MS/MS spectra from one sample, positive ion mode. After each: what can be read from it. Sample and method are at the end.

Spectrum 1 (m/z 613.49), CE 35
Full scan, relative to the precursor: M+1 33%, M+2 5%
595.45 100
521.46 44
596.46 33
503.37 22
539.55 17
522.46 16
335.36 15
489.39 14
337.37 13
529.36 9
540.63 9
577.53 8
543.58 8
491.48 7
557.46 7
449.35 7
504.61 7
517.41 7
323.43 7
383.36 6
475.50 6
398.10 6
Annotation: Best ion formula, uncertain: C39H65O5+. This spectrum alone may not be enough to confirm it. Eluted at 43.8 min.

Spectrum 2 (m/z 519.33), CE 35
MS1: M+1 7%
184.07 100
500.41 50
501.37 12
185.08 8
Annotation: Best ion formula, uncertain: C30H47O7+. This spectrum alone may not be enough to confirm it. Eluted at 37.5 min.

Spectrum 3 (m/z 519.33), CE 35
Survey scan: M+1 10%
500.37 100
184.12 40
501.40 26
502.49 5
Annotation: Best ion formula, uncertain: C30H47O7+. This spectrum alone may not be enough to confirm it. Eluted at 38.1 min.

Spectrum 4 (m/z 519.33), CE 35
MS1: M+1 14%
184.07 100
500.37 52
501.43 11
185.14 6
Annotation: Best ion formula, uncertain: C30H47O7+. This spectrum alone may not be enough to confirm it. Eluted at 37.5 min.

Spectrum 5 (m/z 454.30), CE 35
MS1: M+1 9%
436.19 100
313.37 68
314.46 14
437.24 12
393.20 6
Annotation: Best ion formula, uncertain: C21H45NO7P+. This spectrum alone may not be enough to confirm it. Eluted at 41.3 min.

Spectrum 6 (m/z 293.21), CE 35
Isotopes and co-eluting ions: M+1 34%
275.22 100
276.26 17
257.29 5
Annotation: Best ion formula, uncertain: C18H29O3+. This spectrum alone may not be enough to confirm it. Eluted at 39.1 min.

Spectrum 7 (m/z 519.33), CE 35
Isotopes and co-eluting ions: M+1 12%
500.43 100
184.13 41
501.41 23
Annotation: Best ion formula, uncertain: C30H47O7+. This spectrum alone may not be enough to confirm it. Eluted at 38.2 min.

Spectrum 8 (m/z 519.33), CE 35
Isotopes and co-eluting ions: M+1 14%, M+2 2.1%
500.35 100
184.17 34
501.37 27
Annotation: Best ion formula, uncertain: C30H47O7+. This spectrum alone may not be enough to confirm it. Eluted at 38.1 min.

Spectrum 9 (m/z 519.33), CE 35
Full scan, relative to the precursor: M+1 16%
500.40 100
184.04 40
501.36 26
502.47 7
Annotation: Best ion formula, uncertain: C30H47O7+. This spectrum alone may not be enough to confirm it. Eluted at 38.2 min.

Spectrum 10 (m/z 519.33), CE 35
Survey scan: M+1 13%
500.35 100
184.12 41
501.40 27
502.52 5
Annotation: Best ion formula, uncertain: C30H47O7+. This spectrum alone may not be enough to confirm it. Eluted at 38.2 min.

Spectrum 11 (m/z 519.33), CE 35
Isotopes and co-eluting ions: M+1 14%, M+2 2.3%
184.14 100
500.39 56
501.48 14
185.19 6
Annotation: Best ion formula, uncertain: C30H47O7+. This spectrum alone may not be enough to confirm it. Eluted at 37.3 min.

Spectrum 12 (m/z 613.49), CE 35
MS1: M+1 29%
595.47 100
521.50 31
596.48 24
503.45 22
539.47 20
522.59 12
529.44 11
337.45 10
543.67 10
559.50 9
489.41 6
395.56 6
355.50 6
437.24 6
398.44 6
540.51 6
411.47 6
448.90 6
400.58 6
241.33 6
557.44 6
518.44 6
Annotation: Best ion formula, uncertain: C39H65O5+. This spectrum alone may not be enough to confirm it. Confidence 0.55. Eluted at 44.1 min.

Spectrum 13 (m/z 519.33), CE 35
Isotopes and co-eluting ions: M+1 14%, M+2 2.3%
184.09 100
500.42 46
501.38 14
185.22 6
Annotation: Best ion formula, uncertain: C30H47O7+. This spectrum alone may not be enough to confirm it. Eluted at 37.4 min.

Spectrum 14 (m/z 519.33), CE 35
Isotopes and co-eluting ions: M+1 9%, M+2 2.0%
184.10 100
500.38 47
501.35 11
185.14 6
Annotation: Best ion formula, uncertain: C30H47O7+. This spectrum alone may not be enough to confirm it. Eluted at 37.4 min.

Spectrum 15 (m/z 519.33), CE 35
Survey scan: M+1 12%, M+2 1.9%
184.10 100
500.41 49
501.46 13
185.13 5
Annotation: Best ion formula, uncertain: C30H47O7+. This spectrum alone may not be enough to confirm it. Eluted at 37.4 min.

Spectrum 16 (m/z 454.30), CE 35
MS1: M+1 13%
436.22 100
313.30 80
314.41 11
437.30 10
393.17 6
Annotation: Best ion formula, uncertain: C21H45NO7P+. This spectrum alone may not be enough to confirm it. Eluted at 40.6 min.

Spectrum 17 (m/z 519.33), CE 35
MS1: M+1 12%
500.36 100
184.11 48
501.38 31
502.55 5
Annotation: Best ion formula, uncertain: C30H47O7+. This spectrum alone may not be enough to confirm it. Eluted at 38.0 min.

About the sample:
Study organism: Solanum melongena
MS platform: LTQ-FT (Thermo Fisher Scientific)
Sample: tissue: peel of fruit; organism: Solanum melongena; cultivar: Senryounigou
Dataset: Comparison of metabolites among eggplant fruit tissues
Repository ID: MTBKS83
